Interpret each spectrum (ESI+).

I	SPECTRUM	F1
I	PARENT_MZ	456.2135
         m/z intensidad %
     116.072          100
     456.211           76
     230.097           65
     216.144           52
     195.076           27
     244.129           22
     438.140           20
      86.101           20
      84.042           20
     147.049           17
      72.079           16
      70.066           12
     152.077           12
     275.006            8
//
Tentative composition C20H31N4O8+. What was isolated is the M+1 isotope of that ion. Confidence 0.61. It comes off at 6.4 min.

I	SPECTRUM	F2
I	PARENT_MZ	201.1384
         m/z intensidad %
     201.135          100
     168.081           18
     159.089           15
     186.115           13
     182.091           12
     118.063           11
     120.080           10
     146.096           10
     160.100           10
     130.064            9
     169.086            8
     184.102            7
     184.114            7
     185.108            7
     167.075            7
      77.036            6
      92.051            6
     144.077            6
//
Neutral losses: NH3 to 184.114. Small ions: 92.051 C6H6N+. No formula scored well. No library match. It comes off at 6.4 min.

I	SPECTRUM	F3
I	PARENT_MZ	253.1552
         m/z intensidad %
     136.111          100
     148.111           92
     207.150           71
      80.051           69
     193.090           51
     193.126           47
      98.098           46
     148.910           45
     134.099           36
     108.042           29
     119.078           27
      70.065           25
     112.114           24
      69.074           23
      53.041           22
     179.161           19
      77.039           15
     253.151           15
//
Neutral losses: CH2O2 to 207.150. Small ions: 98.098 C6H12N+, 77.039 C6H5+, 70.065 C4H8N+. No formula scored well. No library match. It comes off at 6.4 min.

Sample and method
Source given for the study: vinegar
MS platform: Agilent 5977B,  TripleTOF5600
Material: commercial vinegar
Data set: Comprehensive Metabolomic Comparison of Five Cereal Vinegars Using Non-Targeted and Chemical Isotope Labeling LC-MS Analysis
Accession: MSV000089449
